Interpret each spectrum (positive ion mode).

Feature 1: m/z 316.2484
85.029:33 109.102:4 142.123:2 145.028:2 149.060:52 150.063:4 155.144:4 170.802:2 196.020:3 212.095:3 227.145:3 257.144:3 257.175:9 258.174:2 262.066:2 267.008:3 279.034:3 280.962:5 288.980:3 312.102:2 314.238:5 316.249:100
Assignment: Tentative composition C17H34NO4+. Estimated probability 0.85. Retention 4.3 min.

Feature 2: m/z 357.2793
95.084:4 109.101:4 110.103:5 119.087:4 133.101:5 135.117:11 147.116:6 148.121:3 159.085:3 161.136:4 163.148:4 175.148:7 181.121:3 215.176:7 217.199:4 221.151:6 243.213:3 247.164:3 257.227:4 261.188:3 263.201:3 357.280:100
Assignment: The ion is C24H37O2+. Retention 4.4 min.

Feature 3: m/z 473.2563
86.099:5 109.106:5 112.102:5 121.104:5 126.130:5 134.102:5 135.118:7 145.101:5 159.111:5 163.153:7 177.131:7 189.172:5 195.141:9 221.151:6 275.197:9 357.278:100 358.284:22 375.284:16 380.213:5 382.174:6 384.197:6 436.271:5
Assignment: C24H41O7S+; most likely C24H40O7S as [M+H]+. No structure assigned. Some main peaks are unassigned, so the spectrum may be mixed. Retention 4.4 min.

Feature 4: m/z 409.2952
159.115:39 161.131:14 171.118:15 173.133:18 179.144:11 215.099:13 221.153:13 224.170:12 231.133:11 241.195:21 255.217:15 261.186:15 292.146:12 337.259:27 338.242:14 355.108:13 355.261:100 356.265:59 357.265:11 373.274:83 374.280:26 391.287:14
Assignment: The ion is C24H41O5+. Retention 4.4 min.

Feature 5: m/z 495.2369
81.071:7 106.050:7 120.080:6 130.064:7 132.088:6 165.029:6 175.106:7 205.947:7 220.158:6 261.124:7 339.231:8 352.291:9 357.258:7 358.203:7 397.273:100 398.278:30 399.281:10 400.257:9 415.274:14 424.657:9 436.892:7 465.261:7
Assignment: Tentative composition C24H40NaO7S+. Estimated probability 0.55. Retention 4.4 min.
Candidates for C24H40O7S [M+Na]+, with the chance of each: 20% CC(CCC(=O)O)C1CCC2C3CCC4CC(OS(=O)(=O)O)CCC4(C)C3CC(O)C12C; 4% Chenodeoxycholic acid sulfate, CC(CCC(=O)O)C1CCC2C3C(OS(=O)(=O)O)CC4CC(O)CCC4(C)C3CCC12C; 76% none of these

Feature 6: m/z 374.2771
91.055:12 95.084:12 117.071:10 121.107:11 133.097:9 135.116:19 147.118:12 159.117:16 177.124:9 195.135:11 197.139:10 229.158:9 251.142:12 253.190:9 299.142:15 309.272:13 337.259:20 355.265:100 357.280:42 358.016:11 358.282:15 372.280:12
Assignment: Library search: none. Formula: undetermined. Fragments with one fitting formula: 159.117 C12H15+, 147.118 C11H15+, 91.055 C7H7+. Retention 4.5 min.

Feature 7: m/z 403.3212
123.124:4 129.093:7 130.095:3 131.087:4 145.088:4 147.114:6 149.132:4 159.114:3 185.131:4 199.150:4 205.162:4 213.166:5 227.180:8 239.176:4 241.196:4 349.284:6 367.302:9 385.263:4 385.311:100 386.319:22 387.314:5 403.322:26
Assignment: Tentatively CC(CCC(O)CCO)C1CCC2C3C(O)CC4CC(O)CCC4(C)C3CC(O)C12C or a related isomer (C26H46O5, [M+H-2H2O]+). Class: Steroids and steroid derivatives. Estimated probability 0.62. Retention 4.5 min.

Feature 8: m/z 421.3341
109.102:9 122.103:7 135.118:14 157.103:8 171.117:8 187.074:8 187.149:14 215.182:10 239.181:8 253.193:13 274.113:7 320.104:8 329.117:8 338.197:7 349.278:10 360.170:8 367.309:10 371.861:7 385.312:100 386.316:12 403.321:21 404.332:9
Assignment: The ion is C26H45O4+. This scan alone may not settle the call. Estimated probability 0.96. Retention 4.5 min.
Candidates for C26H44O4 [M+H]+, with the chance of each: 30% Obeticholic acid, CCC1C(O)C2C3CCC(C(C)CCC(=O)O)C3(C)CCC2C2(C)CCC(O)CC12; 17% COC(=O)CCC(C)C1CCC2C3C(CCC12C)C1(C)CCC(O)CC1CC3(C)O; 10% CCC1(O)CC2CC(O)CCC2(C)C2CCC3(C)C(C(C)CCC(=O)O)CCC3C21; 43% none of these

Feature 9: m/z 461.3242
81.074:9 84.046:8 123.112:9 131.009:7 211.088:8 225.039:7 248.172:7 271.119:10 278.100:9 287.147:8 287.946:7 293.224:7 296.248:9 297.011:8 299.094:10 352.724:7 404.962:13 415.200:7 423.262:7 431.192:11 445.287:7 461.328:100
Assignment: Tentative composition C28H45O5+. This scan alone may not settle the call. Retention 4.5 min.

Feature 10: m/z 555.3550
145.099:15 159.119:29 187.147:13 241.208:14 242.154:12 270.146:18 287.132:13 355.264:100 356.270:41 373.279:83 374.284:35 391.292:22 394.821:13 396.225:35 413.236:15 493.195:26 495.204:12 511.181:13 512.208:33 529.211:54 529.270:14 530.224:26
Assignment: Tentative composition C30H51O9+. Some main peaks are unassigned, so the spectrum may be mixed. Retention 4.5 min.

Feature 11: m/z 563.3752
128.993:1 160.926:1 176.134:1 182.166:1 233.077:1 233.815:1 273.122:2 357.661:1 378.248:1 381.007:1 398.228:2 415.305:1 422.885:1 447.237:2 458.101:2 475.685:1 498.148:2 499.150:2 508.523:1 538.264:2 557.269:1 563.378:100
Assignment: The ion is C27H56NaO10+. Another ion of the same compound would help confirm this. Retention 4.6 min.

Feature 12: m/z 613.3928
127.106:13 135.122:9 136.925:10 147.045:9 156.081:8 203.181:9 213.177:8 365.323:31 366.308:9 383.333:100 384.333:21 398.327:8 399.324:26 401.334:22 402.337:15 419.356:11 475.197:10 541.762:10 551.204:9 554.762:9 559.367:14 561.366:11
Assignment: Tentative composition C33H57O10+. Class: Steroids and steroid derivatives. Estimated probability 0.65. Retention 4.6 min.
Candidates for C33H56O10 [M+H]+, with the chance of each: 30% cholestane-3,7,12,25-tetrol-3-glucuronide, CC(CCCC(C)(C)O)C1CCC2C3C(O)CC4CC(OC5OC(C(=O)O)C(O)C(O)C5O)CCC4(C)C3CC(O)C12C; 70% none of these

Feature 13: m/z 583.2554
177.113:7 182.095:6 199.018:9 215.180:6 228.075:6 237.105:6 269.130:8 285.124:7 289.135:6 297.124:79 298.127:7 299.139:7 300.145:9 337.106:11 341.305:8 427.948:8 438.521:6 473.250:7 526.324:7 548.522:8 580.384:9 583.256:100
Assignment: C33H35N4O6+; most likely C33H34N4O6 as [M+H]+. No structure assigned. Estimated probability 0.77. Retention 4.7 min.
Candidates for C33H34N4O6 [M+H]+, with the chance of each: 4% COc1cn2c(c(Cc3c4n(cc(OC)c3=O)-c3c(ccnc3CC(C)C)C4O)c1=O)C(=O)c1ccnc(CC(C)C)c1-2 (in silico); 4% C=CC1=C(C)C(=O)NC1=Cc1[nH]c(Cc2[nH]c3c(c2CCC(=O)O)C(C)C2=C(C=C)C(=O)NC2=C3)c(CCC(=O)O)c1C; 3% COc1cc2c(cc1OCCCOc1cc3c(cc1OC)C(=O)N1C=C(C4CC4)CC1C=N3)N=CC1CC(C)=CN1C2=O; 89% none of these

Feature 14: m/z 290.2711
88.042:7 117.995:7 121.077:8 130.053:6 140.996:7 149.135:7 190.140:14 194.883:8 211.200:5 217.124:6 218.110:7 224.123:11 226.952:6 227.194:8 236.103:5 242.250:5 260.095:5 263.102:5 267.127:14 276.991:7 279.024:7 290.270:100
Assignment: Tentative composition C16H36NO3+. This scan alone may not settle the call. Retention 4.7 min.

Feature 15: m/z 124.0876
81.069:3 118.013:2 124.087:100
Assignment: C6H10N3+; most likely C6H9N3 as [M+H]+. No structure assigned. Retention 4.7 min.

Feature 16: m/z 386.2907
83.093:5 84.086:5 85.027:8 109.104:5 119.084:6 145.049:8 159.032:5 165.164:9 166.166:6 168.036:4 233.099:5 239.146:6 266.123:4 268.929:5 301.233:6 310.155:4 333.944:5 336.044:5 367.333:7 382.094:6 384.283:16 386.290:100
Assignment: Tentative composition C21H40NO5+. This scan alone may not settle the call. Retention 4.8 min.

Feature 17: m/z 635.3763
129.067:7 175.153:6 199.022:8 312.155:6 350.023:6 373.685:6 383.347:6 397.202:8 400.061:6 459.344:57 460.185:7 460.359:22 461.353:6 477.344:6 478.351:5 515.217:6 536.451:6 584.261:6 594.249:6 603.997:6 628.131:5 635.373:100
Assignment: Tentative composition C33H56NaO10+. Class: Steroids and steroid derivatives. Estimated probability 0.80. Retention 4.8 min.

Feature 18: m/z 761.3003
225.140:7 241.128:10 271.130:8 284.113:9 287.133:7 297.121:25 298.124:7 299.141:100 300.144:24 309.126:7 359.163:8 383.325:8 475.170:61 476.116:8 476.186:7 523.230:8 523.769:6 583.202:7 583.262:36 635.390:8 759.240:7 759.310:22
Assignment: Tentative composition C39H45N4O12+. Estimated probability 0.58. Retention 4.9 min.
Candidates for C39H44N4O12 [M+H]+, with the chance of each: 22% Bilirubin glucuronide, C=CC1=C(C)C(=Cc2[nH]c(Cc3[nH]c(C=C4NC(=O)C(C)=C4C=C)c(C)c3CCC(=O)O)c(CCC(=O)OC3OC(C(=O)O)C(O)C(O)C3O)c2C)NC1=O; 11% mono(glucosyluronic acid)bilirubin, C=CC1=C(C)C(=Cc2[nH]c(Cc3[nH]c(C=C4NC(=O)C(C)=C4C=C)c(C)c3CCC(=O)OC3OC(C(=O)O)C(O)C(O)C3O)c(CCC(=O)O)c2C)NC1=O; 5% C=CC1=C(C)C(=Cc2[nH]c(Cc3[nH]c(C=C4NC(=O)C(C)=C4C=C)c(C)c3CCC(=O)O)c(CCC(=O)OC3C(O)OC(C(=O)O)C(O)C3O)c2C)NC1=O; 5% C=CC1=C(C)C(=CC2=NC(Cc3[nH]c(C=C4NC(=O)C(C)=C4C=C)c(C)c3CCC(=O)OC3OC(C(=O)O)C(O)C(O)C3O)C(CCC(=O)O)=C2C)NC1=O; 57% none of these

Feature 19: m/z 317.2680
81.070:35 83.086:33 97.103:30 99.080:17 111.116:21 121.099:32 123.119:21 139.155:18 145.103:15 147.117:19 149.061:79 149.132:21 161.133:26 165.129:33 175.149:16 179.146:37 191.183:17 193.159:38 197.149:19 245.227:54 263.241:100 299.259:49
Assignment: C18H37O4+; most likely C18H36O4 as [M+H]+. No structure assigned. Retention 4.9 min.

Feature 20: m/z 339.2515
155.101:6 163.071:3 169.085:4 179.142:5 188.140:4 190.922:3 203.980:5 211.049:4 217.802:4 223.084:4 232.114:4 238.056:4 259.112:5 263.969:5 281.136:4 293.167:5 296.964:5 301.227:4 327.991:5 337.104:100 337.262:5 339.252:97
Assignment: Tentative composition C18H36NaO4+. This scan alone may not settle the call. Retention 4.9 min.

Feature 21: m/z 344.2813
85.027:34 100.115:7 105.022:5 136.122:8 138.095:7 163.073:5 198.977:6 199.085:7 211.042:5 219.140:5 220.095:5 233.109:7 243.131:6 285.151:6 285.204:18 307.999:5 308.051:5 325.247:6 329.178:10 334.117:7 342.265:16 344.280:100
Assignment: Tentative composition C19H38NO4+. Retention 5.0 min.

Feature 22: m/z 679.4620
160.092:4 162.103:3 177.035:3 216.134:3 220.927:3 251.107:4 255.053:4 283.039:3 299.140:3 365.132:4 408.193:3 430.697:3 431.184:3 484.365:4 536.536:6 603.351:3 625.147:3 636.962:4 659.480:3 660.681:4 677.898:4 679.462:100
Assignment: Tentative composition C33H68NaO12+. Another ion of the same compound would help confirm this. Retention 5.1 min.

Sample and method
Species: Homo sapiens
Mass spectrometer: impact
Study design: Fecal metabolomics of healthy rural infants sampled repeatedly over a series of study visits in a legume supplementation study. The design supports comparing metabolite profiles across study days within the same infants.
This injection: clinical group: healthy; extract: ethanol-water (9:1); time: day 6; method: C18 reverse phase, ESI positive, Maxis Impact HD; material: feces
Study: Malawi Legume Study
Keywords: Stool, metabolomics
